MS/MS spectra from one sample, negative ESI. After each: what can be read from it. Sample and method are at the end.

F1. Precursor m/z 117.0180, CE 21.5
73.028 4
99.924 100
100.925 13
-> Reads as inorganic or metal-containing ion. This scan alone may not settle the call. The spectrum may be mixed. tR 23.0 min.

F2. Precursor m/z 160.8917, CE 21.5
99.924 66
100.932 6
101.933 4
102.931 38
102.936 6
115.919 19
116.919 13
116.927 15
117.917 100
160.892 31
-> Reads as inorganic or metal-containing ion. The spectrum may be mixed. tR 23.0 min.

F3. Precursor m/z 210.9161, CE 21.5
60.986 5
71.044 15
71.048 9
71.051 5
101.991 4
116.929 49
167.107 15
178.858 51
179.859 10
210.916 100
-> Reads as inorganic or metal-containing ion. tR 23.0 min.

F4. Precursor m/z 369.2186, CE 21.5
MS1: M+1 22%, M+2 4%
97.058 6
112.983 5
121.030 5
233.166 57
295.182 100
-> Best ion formula, uncertain: C22H29N2O3-. This scan alone may not settle the call. tR 23.0 min.

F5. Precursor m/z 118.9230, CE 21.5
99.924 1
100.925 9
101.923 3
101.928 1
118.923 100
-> Reads as inorganic or metal-containing ion. tR 23.0 min.

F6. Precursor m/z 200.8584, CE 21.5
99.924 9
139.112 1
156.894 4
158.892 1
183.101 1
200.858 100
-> Reads as inorganic or metal-containing ion. tR 23.0 min.

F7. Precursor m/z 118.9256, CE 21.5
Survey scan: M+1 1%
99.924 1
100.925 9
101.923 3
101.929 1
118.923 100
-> Reads as inorganic or metal-containing ion. tR 23.0 min.

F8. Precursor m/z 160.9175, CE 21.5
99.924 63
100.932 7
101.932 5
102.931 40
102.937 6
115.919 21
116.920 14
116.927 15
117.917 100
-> Reads as inorganic or metal-containing ion. The spectrum may be mixed. tR 23.0 min.

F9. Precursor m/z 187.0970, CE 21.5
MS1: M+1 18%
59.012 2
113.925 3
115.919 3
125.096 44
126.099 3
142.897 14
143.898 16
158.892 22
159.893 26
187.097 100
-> Reads as inorganic or metal-containing ion. This scan alone may not settle the call. tR 23.0 min.

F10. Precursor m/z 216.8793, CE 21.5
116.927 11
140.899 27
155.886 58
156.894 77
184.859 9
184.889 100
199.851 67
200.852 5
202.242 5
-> Reads as inorganic or metal-containing ion. The spectrum may be mixed. tR 23.0 min.

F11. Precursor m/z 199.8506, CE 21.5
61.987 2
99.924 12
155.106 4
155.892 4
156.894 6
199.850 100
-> Reads as inorganic or metal-containing ion. tR 23.0 min.

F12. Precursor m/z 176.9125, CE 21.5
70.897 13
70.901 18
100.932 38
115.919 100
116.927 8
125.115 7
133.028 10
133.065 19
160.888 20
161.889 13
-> Reads as inorganic or metal-containing ion. tR 23.0 min.

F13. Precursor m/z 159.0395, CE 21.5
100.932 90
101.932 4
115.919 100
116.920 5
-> Reads as inorganic or metal-containing ion. The spectrum may be mixed. tR 23.0 min.

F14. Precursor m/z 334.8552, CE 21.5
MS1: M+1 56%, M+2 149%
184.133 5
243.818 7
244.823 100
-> Reads as inorganic or metal-containing ion. tR 23.0 min.

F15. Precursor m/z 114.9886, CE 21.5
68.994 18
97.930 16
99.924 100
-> Reads as inorganic or metal-containing ion. This scan alone may not settle the call. The spectrum may be mixed. tR 23.1 min.

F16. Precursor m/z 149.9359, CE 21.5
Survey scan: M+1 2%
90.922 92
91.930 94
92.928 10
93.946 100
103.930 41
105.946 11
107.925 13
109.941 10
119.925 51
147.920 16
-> Reads as inorganic or metal-containing ion. tR 23.1 min.

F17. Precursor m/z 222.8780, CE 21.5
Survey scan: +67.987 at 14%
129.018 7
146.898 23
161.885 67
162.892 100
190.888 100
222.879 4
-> Reads as inorganic or metal-containing ion. tR 23.1 min.

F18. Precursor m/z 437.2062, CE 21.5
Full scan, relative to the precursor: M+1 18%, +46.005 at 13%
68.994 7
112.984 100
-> Best ion formula, uncertain: C23H30N2NaO5-. This ion alone may not settle the call. tR 23.1 min.

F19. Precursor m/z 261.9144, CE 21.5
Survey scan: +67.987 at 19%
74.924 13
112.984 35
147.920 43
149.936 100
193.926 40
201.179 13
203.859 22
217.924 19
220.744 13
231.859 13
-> Reads as inorganic or metal-containing ion. tR 23.1 min.

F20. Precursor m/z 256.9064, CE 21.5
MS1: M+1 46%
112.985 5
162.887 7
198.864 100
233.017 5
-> Reads as inorganic or metal-containing ion. This scan alone may not settle the call. tR 23.1 min.

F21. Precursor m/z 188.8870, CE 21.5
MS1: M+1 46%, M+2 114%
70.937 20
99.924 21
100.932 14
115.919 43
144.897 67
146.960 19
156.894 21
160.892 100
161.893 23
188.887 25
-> Reads as inorganic or metal-containing ion. tR 23.1 min.

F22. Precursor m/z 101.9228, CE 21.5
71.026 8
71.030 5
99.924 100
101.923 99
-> Reads as inorganic or metal-containing ion. This scan alone may not settle the call. The spectrum may be mixed. tR 23.1 min.

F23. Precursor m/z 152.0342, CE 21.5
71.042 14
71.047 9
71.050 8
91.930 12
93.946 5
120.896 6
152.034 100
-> Reads as inorganic or metal-containing ion. This scan alone may not settle the call. tR 23.1 min.

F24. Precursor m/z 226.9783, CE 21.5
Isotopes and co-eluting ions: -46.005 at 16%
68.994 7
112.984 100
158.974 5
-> Reads as inorganic or metal-containing ion. This scan alone may not settle the call. tR 23.1 min.

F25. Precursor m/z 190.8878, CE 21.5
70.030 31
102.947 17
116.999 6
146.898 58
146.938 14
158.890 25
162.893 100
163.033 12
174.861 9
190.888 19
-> Reads as inorganic or metal-containing ion. tR 23.1 min.

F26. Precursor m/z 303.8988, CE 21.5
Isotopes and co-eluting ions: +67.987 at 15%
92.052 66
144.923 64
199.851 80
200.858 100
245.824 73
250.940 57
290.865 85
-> Reads as inorganic or metal-containing ion. tR 23.1 min.

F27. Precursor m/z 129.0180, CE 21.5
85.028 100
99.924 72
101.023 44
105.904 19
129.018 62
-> Reads as inorganic or metal-containing ion. This scan alone may not settle the call. The spectrum may be mixed. tR 23.1 min.

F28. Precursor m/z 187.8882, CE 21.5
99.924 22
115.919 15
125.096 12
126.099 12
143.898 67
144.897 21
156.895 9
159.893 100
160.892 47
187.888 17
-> Reads as inorganic or metal-containing ion. tR 23.1 min.

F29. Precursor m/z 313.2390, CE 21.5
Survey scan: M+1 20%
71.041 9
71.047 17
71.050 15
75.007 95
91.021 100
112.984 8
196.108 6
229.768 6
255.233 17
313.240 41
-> Peaks explained: 255.233 C16H31O2-, 71.050 C4H7O-. Ion C18H33O4-, likely [M-H]- of C18H34O4; structure open. Some main peaks are unassigned, so the spectrum may be mixed. tR 23.2 min.

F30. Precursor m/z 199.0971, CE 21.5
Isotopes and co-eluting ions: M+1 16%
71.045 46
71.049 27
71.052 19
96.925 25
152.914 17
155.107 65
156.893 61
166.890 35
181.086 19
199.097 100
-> Mass differences fit H2O to 181.086, CO2 to 155.107. tR 23.2 min.

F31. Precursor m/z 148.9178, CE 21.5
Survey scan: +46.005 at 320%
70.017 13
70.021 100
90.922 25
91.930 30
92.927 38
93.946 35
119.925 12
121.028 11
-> Reads as inorganic or metal-containing ion. This scan alone may not settle the call. tR 23.2 min.

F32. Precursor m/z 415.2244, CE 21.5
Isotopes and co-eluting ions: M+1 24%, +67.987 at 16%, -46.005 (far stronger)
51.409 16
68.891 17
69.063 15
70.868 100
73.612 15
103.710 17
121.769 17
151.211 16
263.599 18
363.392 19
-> Best ion formula, uncertain: C23H31N2O5-. This ion alone may not settle the call. Some main peaks are unassigned, so the spectrum may be mixed. tR 23.2 min.

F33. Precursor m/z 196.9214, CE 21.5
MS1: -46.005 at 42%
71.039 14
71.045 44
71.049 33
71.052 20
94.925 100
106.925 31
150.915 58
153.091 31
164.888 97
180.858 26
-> Reads as inorganic or metal-containing ion. tR 23.2 min.

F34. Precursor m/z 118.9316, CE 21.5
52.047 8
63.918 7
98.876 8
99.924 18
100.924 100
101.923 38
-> Reads as inorganic or metal-containing ion. The spectrum may be mixed. tR 23.3 min.

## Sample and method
Organism or sample type: Solanum lycopersicum
Acquired on: Thermo Q Exactive Plus Orbitrap
Strain: Moneymaker
Treatment: control (no waterlogging)
Extract: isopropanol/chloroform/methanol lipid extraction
Material: roots
Method: C30 reversed phase, negative mode
Sample: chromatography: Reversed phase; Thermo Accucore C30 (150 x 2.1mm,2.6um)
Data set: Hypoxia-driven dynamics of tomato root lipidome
